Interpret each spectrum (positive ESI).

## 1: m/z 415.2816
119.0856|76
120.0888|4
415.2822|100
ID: Best ion formula, uncertain: C24H40NaO4+. Eluted at 343 s.
Fragment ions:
- m/z 119.0856 C9H11+
- m/z 415.2822 C24H40NaO4+ precursor

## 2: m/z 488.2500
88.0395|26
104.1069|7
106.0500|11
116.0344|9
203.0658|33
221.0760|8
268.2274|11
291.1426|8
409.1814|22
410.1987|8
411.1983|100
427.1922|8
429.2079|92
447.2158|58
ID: By mass alone: 116.0344 C4H6NO3+, 106.0500 C3H8NO3+, 104.1069 C5H14NO+, 88.0395 C3H6NO2+. Eluted at 343 s.

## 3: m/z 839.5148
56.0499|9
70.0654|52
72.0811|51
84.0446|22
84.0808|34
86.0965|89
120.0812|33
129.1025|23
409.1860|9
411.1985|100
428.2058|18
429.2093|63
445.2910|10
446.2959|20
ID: By mass alone: 120.0812 C8H10N+, 86.0965 C5H12N+, 84.0808 C5H10N+, 84.0446 C4H6NO+, 72.0811 C4H10N+, 70.0654 C4H8N+, 56.0499 C3H6N+. Often a marker: 120.0812 (phenylalanine immonium), 86.0965 (leucine or isoleucine immonium), 84.0808 (lysine or pipecolate immonium); isomers are possible. Eluted at 344 s.

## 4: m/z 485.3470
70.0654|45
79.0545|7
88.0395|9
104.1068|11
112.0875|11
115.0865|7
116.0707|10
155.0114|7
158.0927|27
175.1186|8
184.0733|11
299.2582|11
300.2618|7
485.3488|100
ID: Likely formula C28H44N4O3 ([M+H]+, ion C28H45N4O3+). Class: Carboxylic acids and derivatives. A better scan would help confirm this. Eluted at 351 s.
Fragment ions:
- m/z 70.0654 C4H8N+
- m/z 79.0545 C6H7+
- m/z 88.0395 C3H6NO2+
- m/z 104.1068 C5H14NO+
- m/z 112.0875 C5H10N3+
- m/z 115.0865 C5H11N2O+
- m/z 116.0707 C5H10NO2+
- m/z 158.0927 C6H12N3O2+
- m/z 175.1186 C6H15N4O2+
- m/z 299.2582 C18H35O3+
- m/z 485.3488 C28H45N4O3+ precursor

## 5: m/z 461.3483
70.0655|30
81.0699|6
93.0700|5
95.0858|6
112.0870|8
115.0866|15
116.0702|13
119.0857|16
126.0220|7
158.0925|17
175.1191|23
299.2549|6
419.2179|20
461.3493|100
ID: Probably FA 20:4 amide of arginine, C26H44N4O3, as [M+H]+. Eluted at 351 s.
Fragment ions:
- m/z 70.0655 C4H8N+
- m/z 81.0699 C6H9+
- m/z 93.0700 C7H9+
- m/z 95.0858 C7H11+
- m/z 112.0870 C5H10N3+
- m/z 115.0866 C5H11N2O+
- m/z 116.0702 C5H10NO2+
- m/z 119.0857 C9H11+
- m/z 158.0925 C6H12N3O2+
- m/z 175.1191 C6H15N4O2+
- m/z 461.3493 C26H45N4O3+ precursor

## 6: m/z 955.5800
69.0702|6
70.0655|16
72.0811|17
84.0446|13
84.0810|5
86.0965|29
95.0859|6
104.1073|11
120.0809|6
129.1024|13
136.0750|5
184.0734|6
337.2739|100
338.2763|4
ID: Best ion formula, uncertain: C46H89N2O14P2+. Class: Glycerophospholipids. Eluted at 353 s.
Fragment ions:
- m/z 69.0702 C5H9+
- m/z 70.0655 C4H8N+
- m/z 72.0811 C4H10N+
- m/z 84.0446 C4H6NO+
- m/z 84.0810 C5H10N+
- m/z 86.0965 C5H12N+
- m/z 95.0859 C7H11+
- m/z 104.1073 C5H14NO+
- m/z 120.0809 C8H10N+
- m/z 136.0750 C8H10NO+
- m/z 184.0734 C5H15NO4P+
- m/z 337.2739 C21H37O3+

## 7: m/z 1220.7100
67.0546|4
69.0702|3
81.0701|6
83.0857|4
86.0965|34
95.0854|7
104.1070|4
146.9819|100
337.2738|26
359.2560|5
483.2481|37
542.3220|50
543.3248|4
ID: By mass alone: 95.0854 C7H11+, 86.0965 C5H12N+, 81.0701 C6H9+. Eluted at 354 s.

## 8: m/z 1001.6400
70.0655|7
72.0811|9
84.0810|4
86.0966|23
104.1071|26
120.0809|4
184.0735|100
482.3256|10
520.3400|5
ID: By mass alone: 104.1071 C5H14NO+, 86.0966 C5H12N+, 72.0811 C4H10N+, 70.0655 C4H8N+. Often a marker: 104.1071 (choline); isomers are possible. Eluted at 355 s.

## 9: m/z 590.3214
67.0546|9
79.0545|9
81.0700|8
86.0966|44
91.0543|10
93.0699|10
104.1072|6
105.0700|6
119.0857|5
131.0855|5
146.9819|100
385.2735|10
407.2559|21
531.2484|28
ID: Tentatively the lipid LPC 22:6 (C30H50NO7P, [M+Na]+). Eluted at 356 s.
Fragment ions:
- m/z 67.0546 C5H7+
- m/z 79.0545 C6H7+
- m/z 81.0700 C6H9+
- m/z 86.0966 C5H12N+
- m/z 91.0543 C7H7+
- m/z 93.0699 C7H9+
- m/z 104.1072 C5H14NO+
- m/z 105.0700 C8H9+
- m/z 119.0857 C9H11+
- m/z 131.0855 C10H11+
- m/z 146.9819 C2H5NaO4P+
- m/z 385.2735 C25H37O3+
- m/z 531.2484 C27H41NaO7P+

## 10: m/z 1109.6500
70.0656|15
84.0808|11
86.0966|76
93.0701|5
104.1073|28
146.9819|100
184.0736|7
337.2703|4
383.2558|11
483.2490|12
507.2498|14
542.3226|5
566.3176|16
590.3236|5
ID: Best ion formula, uncertain: C56H100N2NaO14P2+. Class: Glycerophospholipids. Eluted at 357 s.
Fragment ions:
- m/z 70.0656 C4H8N+
- m/z 84.0808 C5H10N+
- m/z 86.0966 C5H12N+
- m/z 93.0701 C7H9+
- m/z 104.1073 C5H14NO+
- m/z 146.9819 C2H5NaO4P+

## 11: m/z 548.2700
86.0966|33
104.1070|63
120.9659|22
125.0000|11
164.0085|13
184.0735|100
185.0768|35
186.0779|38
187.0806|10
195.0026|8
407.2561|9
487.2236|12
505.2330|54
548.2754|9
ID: By mass alone: 104.1070 C5H14NO+, 86.0966 C5H12N+. Often a marker: 104.1070 (choline); isomers are possible. Eluted at 358 s.

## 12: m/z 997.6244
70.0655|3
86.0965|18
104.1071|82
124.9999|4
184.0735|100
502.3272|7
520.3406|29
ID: By mass alone: 104.1071 C5H14NO+, 86.0965 C5H12N+. Often a marker: 104.1071 (choline); isomers are possible. Eluted at 359 s.

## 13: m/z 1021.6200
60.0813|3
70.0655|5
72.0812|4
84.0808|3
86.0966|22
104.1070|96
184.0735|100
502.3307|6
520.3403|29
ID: By mass alone: 104.1070 C5H14NO+, 86.0966 C5H12N+. Often a marker: 104.1070 (choline); isomers are possible. Eluted at 360 s.

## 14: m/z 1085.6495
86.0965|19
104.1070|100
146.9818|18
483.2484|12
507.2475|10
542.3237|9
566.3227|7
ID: Best ion formula, uncertain: C54H100N2NaO14P2+. Eluted at 362 s.
Fragment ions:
- m/z 86.0965 C5H12N+
- m/z 104.1070 C5H14NO+
- m/z 146.9818 C2H5NaO4P+

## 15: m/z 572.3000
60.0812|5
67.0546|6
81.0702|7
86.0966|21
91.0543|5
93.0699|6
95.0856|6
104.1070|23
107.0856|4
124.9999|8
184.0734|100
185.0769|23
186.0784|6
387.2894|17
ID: Tentatively the lipid LPS 22:5 (C28H46NO9P, [M+H]+). Eluted at 364 s.
Fragment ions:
- m/z 60.0812 C3H10N+
- m/z 67.0546 C5H7+
- m/z 81.0702 C6H9+
- m/z 86.0966 C5H12N+
- m/z 91.0543 C7H7+
- m/z 93.0699 C7H9+
- m/z 95.0856 C7H11+
- m/z 104.1070 C5H14NO+
- m/z 107.0856 C8H11+
- m/z 124.9999 C2H6O4P+
- m/z 184.0734 C5H15NO4P+
- m/z 387.2894 C25H39O3+

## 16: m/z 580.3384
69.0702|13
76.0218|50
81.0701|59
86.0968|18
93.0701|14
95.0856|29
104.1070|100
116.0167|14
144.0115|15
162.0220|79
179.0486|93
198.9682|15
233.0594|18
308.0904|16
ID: Best ion formula, uncertain: C30H50N3O6S+. Class: Carboxylic acids and derivatives. Eluted at 365 s.
Fragment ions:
- m/z 69.0702 C5H9+
- m/z 76.0218 C2H6NS+
- m/z 81.0701 C6H9+
- m/z 86.0968 C5H12N+
- m/z 93.0701 C7H9+
- m/z 95.0856 C7H11+
- m/z 104.1070 C5H14NO+
- m/z 116.0167 C4H6NOS+
- m/z 144.0115 C5H6NO2S+
- m/z 162.0220 C5H8NO3S+
- m/z 308.0904 C10H18N3O6S+

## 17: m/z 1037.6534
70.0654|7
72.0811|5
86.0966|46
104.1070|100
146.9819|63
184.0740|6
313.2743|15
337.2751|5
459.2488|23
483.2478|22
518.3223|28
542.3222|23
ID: Tentatively the lipid LPC 17:1 or its isomer PC O-17:1 (C25H50NO7P, [2M+Na]+). This ion alone may not settle the call. Eluted at 367 s.
Fragment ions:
- m/z 70.0654 C4H8N+
- m/z 72.0811 C4H10N+
- m/z 86.0966 C5H12N+
- m/z 104.1070 C5H14NO+
- m/z 146.9819 C2H5NaO4P+

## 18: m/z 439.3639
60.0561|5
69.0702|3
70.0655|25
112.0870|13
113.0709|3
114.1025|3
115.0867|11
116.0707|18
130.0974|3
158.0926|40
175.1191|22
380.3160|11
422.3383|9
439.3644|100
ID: Tentatively the lipid FA 18:1 amide of arginine (C24H46N4O3, [M+H]+). Eluted at 367 s.
Fragment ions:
- m/z 69.0702 C5H9+
- m/z 70.0655 C4H8N+
- m/z 112.0870 C5H10N3+
- m/z 113.0709 C5H9N2O+
- m/z 114.1025 C5H12N3+
- m/z 115.0867 C5H11N2O+
- m/z 116.0707 C5H10NO2+
- m/z 130.0974 C5H12N3O+
- m/z 158.0926 C6H12N3O2+
- m/z 175.1191 C6H15N4O2+
- m/z 380.3160 C23H42NO3+
- m/z 422.3383 C24H44N3O3+
- m/z 439.3644 C24H47N4O3+ precursor

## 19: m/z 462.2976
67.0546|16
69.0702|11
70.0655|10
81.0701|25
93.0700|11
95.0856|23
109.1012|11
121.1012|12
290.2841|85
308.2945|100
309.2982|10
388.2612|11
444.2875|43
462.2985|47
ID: Probably LPE O-18:3, C23H44NO6P, as [M+H]+. Eluted at 368 s.
Fragment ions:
- m/z 67.0546 C5H7+
- m/z 69.0702 C5H9+
- m/z 70.0655 C4H8N+
- m/z 81.0701 C6H9+
- m/z 93.0700 C7H9+
- m/z 95.0856 C7H11+
- m/z 109.1012 C8H13+
- m/z 121.1012 C9H13+
- m/z 290.2841 C20H36N+
- m/z 308.2945 C20H38NO+
- m/z 388.2612 C20H39NO4P+
- m/z 444.2875 C23H43NO5P+
- m/z 462.2985 C23H45NO6P+ precursor

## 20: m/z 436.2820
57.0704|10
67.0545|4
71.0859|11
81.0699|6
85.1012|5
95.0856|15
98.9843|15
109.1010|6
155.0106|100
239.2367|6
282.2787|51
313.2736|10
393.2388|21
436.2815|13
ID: Probably LPE 16:0, C21H44NO7P, as [M+H-H2O]+. Eluted at 369 s.
Fragment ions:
- m/z 57.0704 C4H9+
- m/z 71.0859 C5H11+
- m/z 81.0699 C6H9+
- m/z 85.1012 C6H13+
- m/z 95.0856 C7H11+
- m/z 98.9843 H4O4P+
- m/z 109.1010 C8H13+
- m/z 155.0106 C3H8O5P+
- m/z 239.2367 C16H31O+
- m/z 282.2787 C18H36NO+
- m/z 313.2736 C19H37O3+
- m/z 393.2388 C19H38O6P+
- m/z 436.2815 C21H43NO6P+ precursor

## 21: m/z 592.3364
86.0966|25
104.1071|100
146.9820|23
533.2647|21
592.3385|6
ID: Probably LPC 22:5, C30H52NO7P, as [M+Na]+. Eluted at 370 s.
Fragment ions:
- m/z 86.0966 C5H12N+
- m/z 104.1071 C5H14NO+
- m/z 146.9820 C2H5NaO4P+
- m/z 533.2647 C27H43NaO7P+
- m/z 592.3385 C30H52NNaO7P+ precursor

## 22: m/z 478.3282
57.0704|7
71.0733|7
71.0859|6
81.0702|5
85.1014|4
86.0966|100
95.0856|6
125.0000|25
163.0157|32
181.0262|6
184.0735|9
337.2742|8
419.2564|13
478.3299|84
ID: Probably LPC 16:0, C24H50NO7P, as [M+H-H2O]+. Eluted at 372 s.
Fragment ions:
- m/z 57.0704 C4H9+
- m/z 71.0859 C5H11+
- m/z 81.0702 C6H9+
- m/z 85.1014 C6H13+
- m/z 86.0966 C5H12N+
- m/z 95.0856 C7H11+
- m/z 125.0000 C2H6O4P+
- m/z 163.0157 C5H8O4P+
- m/z 181.0262 C5H10O5P+
- m/z 184.0735 C5H15NO4P+
- m/z 337.2742 C21H37O3+
- m/z 419.2564 C21H40O6P+
- m/z 478.3299 C24H49NO6P+ precursor

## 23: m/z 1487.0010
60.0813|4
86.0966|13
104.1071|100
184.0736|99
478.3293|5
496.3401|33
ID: By mass alone: 104.1071 C5H14NO+, 86.0966 C5H12N+. Often a marker: 104.1071 (choline); isomers are possible. Eluted at 373 s.

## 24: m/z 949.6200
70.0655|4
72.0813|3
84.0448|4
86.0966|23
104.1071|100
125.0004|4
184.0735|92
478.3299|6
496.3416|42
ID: By mass alone: 104.1071 C5H14NO+, 86.0966 C5H12N+. Often a marker: 104.1071 (choline); isomers are possible. Eluted at 374 s.

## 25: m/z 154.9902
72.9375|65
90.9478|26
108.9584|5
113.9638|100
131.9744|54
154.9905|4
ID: Reads as inorganic or metal-containing ion. Eluted at 378 s.

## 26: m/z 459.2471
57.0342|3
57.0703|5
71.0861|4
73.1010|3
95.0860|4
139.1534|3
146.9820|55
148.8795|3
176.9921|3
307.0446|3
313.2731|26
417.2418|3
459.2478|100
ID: Best ion formula, uncertain: C21H41NaO7P+. Class: Glycerophospholipids. Eluted at 378 s.
Possible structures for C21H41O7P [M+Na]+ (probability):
- CCCCCCCCCCCCCCCC(=O)OCC(O)COP1(=O)OCCO1 (in silico), p=0.12
- not listed, p=0.88
Fragment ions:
- m/z 57.0342 C3H5O+
- m/z 57.0703 C4H9+
- m/z 71.0861 C5H11+
- m/z 73.1010 C5H13+
- m/z 95.0860 C7H11+
- m/z 146.9820 C2H5NaO4P+
- m/z 176.9921 C3H7NaO5P+
- m/z 313.2731 C19H37O3+
- m/z 417.2418 C21H38O6P+
- m/z 459.2478 C21H41NaO7P+ precursor

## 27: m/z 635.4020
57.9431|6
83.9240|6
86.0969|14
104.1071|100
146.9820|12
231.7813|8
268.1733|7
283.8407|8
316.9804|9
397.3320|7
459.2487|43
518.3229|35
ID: By mass alone: 104.1071 C5H14NO+, 86.0969 C5H12N+. Often a marker: 104.1071 (choline); isomers are possible. Eluted at 379 s.

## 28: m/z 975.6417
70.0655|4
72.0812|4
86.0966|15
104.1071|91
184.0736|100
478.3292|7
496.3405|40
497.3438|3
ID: By mass alone: 104.1071 C5H14NO+, 86.0966 C5H12N+. Often a marker: 104.1071 (choline); isomers are possible. Eluted at 380 s.

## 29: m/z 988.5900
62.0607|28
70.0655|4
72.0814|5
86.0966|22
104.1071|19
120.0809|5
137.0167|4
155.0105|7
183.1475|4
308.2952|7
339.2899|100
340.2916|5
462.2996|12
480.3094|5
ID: By mass alone: 104.1071 C5H14NO+, 86.0966 C5H12N+, 62.0607 C2H8NO+. Often a marker: 104.1071 (choline), 86.0966 (leucine or isoleucine immonium); isomers are possible. Eluted at 382 s.

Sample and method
Species: Mus musculus
MS platform: Q Exactive
Extract: methanol-water (1:1)
Method: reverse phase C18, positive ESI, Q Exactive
Material: jejunum
Study: ABX 3D Mouse Plates 1-16
MassIVE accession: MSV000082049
